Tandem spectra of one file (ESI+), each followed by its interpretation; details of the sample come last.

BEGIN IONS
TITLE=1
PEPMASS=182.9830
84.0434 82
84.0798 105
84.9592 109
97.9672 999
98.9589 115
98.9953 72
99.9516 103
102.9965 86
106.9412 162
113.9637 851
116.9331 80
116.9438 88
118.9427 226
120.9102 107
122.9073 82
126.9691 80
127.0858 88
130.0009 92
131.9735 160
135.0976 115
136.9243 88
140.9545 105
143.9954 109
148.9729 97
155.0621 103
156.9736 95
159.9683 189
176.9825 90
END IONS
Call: Likely inorganic or metal-containing ion. (p = 0.65). RT 2.1 min.

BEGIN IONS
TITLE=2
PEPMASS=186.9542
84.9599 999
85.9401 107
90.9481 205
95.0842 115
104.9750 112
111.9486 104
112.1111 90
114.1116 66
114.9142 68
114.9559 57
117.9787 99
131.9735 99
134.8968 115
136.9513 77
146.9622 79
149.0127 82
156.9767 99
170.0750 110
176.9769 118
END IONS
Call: Likely inorganic or metal-containing ion. (p = 0.65). RT 1.4 min.

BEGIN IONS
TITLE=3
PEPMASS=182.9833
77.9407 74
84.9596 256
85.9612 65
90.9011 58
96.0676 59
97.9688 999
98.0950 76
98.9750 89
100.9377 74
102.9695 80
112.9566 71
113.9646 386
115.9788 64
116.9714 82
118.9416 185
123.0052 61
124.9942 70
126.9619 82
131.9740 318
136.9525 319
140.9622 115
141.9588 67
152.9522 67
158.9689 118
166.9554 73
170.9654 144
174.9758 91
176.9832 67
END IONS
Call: Likely inorganic or metal-containing ion. (p = 0.65). RT 1.6 min.

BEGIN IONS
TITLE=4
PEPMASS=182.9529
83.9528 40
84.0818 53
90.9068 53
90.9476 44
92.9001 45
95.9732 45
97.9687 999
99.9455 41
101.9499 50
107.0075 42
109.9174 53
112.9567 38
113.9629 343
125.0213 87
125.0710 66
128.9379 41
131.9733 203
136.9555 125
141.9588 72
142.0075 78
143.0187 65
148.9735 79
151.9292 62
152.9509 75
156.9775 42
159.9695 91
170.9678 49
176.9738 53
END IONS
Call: Likely inorganic or metal-containing ion. (p = 0.65). RT 1.8 min.

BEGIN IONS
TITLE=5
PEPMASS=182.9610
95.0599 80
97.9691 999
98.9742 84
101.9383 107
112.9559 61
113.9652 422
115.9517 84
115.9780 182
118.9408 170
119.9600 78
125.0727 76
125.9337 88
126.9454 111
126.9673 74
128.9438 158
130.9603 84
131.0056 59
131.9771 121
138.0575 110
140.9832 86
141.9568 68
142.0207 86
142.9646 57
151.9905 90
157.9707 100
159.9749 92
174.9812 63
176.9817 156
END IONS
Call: Likely inorganic or metal-containing ion. (p = 0.65). RT 2.1 min.

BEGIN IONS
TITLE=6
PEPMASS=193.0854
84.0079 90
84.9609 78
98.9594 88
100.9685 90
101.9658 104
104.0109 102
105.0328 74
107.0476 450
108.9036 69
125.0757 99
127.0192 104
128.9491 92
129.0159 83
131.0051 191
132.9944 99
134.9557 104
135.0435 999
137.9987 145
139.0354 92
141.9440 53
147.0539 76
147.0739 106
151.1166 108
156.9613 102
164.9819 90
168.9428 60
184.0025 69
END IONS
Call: Ion formula probably C11H13O3+. Much of the strong signal is not assigned to this ion. RT 2.8 min.

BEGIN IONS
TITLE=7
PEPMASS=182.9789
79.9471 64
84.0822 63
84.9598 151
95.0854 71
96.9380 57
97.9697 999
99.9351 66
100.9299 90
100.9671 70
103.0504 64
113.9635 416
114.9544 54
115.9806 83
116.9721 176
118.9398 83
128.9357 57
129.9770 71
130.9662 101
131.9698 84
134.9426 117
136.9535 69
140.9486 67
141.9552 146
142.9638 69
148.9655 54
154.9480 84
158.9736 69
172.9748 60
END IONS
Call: Likely inorganic or metal-containing ion. (p = 0.65). RT 1.9 min.

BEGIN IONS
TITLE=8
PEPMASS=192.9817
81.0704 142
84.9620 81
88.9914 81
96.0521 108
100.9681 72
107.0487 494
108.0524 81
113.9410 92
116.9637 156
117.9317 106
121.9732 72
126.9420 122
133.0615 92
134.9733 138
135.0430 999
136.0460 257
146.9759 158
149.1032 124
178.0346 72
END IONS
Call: Losses from the precursor: CH2O2 to 146.9759. RT 2.2 min.

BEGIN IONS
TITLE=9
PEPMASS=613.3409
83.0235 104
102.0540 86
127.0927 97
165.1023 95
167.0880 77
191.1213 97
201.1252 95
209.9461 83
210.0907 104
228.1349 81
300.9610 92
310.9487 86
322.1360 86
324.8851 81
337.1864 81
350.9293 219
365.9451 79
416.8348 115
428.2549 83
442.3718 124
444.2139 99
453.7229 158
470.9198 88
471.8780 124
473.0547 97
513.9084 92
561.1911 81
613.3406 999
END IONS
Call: Small ions: 102.0540 C4H8NO2+, 83.0235 C3H3N2O+. RT 2.7 min.

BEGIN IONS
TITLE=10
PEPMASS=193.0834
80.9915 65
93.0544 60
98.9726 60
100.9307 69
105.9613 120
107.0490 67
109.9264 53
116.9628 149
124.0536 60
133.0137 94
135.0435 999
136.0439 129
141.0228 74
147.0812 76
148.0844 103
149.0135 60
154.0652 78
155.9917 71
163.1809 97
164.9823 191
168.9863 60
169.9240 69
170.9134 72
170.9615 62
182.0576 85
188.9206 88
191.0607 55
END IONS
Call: Ion formula probably C9H14NaO3+. This ion alone may not settle the call. RT 2.8 min.

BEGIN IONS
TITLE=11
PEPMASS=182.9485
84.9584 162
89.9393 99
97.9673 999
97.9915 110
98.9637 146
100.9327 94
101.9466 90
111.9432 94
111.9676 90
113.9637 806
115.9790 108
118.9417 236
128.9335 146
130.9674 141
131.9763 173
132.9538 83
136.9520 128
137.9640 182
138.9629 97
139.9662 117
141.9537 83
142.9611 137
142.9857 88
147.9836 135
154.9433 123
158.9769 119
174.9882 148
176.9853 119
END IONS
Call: Likely inorganic or metal-containing ion. (p = 0.65). RT 2.2 min.

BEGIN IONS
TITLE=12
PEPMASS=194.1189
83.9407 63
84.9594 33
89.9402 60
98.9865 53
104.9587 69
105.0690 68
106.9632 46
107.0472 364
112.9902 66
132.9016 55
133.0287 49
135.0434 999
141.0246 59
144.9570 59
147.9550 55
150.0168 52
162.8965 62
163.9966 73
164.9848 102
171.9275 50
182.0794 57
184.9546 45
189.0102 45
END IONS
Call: The ion is C11H16NO2+. This scan alone may not settle the call. (p = 0.98). RT 1.6 min.
Assigned peaks: 105.0690 C8H9+ loss of C3H7NO2; 135.0434 C8H7O2+ loss of C3H9N
Ranked candidates for C11H16NO2 [M]+: (4-carboxyphenyl)methyl-trimethylazanium, C[N+](C)(C)Cc1ccc(C(=O)O)cc1 (0.24); something else (0.76)

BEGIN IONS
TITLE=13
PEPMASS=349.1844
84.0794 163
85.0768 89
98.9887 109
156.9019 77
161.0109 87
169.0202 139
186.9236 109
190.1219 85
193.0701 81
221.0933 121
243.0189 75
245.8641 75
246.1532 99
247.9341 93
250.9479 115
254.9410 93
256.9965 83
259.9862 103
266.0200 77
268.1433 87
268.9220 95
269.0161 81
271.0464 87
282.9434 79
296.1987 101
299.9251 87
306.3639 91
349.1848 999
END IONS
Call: Ion formula probably C18H23F2N4O+. This scan alone may not settle the call. RT 2.4 min.

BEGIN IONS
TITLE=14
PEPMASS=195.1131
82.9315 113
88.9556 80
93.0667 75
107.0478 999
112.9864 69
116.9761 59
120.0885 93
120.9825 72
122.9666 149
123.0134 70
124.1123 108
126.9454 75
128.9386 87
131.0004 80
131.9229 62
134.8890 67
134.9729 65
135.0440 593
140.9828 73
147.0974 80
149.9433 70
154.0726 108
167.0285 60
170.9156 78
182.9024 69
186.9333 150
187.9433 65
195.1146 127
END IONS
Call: Ion formula probably C10H15N2O2+. RT 1.7 min.

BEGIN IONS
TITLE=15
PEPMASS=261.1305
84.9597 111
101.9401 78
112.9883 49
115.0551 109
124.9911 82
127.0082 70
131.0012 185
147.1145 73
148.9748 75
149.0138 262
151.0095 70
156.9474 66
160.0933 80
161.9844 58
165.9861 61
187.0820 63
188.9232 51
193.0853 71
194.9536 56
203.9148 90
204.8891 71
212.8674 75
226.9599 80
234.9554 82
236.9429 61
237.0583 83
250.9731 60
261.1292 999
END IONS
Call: Small ions: 115.0551 C9H7+. RT 2.3 min.

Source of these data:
Acquired on: maXis
Run type: blank
Method: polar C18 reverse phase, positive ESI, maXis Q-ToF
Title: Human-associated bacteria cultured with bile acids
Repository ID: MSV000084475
